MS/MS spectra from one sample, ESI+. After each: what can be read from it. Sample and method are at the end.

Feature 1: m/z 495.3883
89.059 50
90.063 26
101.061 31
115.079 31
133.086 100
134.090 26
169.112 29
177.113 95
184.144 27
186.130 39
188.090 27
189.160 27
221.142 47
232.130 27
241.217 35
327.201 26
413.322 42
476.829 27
Low-mass fragments fit 89.059 C4H9O2+. RT = 6.8 min

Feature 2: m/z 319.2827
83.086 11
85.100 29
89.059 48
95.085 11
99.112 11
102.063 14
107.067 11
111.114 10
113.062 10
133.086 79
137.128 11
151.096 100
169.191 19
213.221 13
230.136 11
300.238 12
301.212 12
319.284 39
Likely formula C18H38O4 ([M+H]+, ion C18H39O4+). Class: Organooxygen compounds. RT = 6.8 min.
Peak formulas, by exact mass: 319.284 = C18H39O4+ precursor; 213.221 = C14H29O+ (loss of C4H10O3); 151.096 = C6H15O4+ (loss of C12H24); 95.085 = C7H11+; 85.100 = C6H13+; 83.086 = C6H11+
Ranked candidates for C18H38O4 [M+H]+: Triethylene Glycol Monododecyl Ether, CCCCCCCCCCCCOCCOCCOCCO, p=0.13; other, p=0.87

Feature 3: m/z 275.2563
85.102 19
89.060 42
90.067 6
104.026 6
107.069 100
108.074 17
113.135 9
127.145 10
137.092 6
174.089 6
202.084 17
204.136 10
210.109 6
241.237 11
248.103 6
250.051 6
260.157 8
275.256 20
Likely formula C16H34O3 ([M+H]+, ion C16H35O3+). A better scan would help confirm this. RT = 6.8 min.
Peak formulas, by exact mass: 275.256 = C16H35O3+ precursor; 107.069 = C4H11O3+ (loss of C12H24); 85.102 = C6H13+ (loss of C10H22O3)
Ranked candidates for C16H34O3 [M+H]+: 2-(2-dodecoxyethoxy)ethanol, CCCCCCCCCCCCOCCOCCO, p=0.31; other, p=0.69

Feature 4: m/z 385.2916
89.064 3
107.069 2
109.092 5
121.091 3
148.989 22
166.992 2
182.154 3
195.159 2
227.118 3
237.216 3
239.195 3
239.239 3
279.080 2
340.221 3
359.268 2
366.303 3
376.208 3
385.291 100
Ion formula C20H42NaO5+; adduct and structure open. This ion alone may not settle the call. RT = 6.9 min

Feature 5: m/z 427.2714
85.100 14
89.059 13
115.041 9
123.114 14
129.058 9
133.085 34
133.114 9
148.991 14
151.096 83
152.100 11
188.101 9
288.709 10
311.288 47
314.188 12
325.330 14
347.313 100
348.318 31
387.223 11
[M+H]+ of C20H42O7S; a weak lead is 2-[2-(2-tetradecoxyethoxy)ethoxy]ethyl hydrogen sulfate, CCCCCCCCCCCCCCOCCOCCOCCOS(=O)(=O)O or something close to it. Class: Organic sulfuric acids and derivatives. RT = 6.9 min.
Peak formulas, by exact mass: 347.313 = C20H43O4+ (loss of SO3); 151.096 = C6H15O4+; 148.991 = C4H5O4S+; 133.085 = C6H13O3+; 89.059 = C4H9O2+; 85.100 = C6H13+
Ranked candidates for C20H42O7S [M+H]+: 2-[2-(2-tetradecoxyethoxy)ethoxy]ethyl hydrogen sulfate, CCCCCCCCCCCCCCOCCOCCOCCOS(=O)(=O)O, p=0.51; CCCCCCCCCCOCCOCCOCCOCCCCS(=O)(=O)O, p=0.08; other, p=0.41

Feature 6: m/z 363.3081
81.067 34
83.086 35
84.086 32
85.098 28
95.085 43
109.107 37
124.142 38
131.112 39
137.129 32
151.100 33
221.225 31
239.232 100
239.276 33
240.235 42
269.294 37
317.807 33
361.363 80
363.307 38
Ion formula C20H43O5+; adduct and structure open. A better scan would help confirm this. Much of the strong signal is not assigned to this ion. RT = 6.9 min

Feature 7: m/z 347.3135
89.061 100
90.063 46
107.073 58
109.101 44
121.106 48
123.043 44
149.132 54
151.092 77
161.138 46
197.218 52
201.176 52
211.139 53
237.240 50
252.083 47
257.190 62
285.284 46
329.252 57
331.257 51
Low-mass fragments fit 161.138 C6H17N4O+, 109.101 C8H13+, 89.061 C4H9O2+. RT = 6.9 min

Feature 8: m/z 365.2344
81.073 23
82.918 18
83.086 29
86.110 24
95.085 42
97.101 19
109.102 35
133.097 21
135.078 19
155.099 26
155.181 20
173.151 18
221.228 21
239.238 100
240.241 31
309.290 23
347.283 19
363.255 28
Best ion formula, uncertain: C18H37O5S+. Much of the strong signal is not assigned to this ion. RT = 6.9 min

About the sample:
Sample origin: Homo sapiens
Mass spectrometer: maXis
Material: skin swab, thumb
Method: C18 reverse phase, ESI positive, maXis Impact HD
Clinical group: healthy
Extract: ethanol-water (1:1)
Data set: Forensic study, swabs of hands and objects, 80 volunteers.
Tags: Forensic, Objects, Human habitat, Hands, Skin, Swab
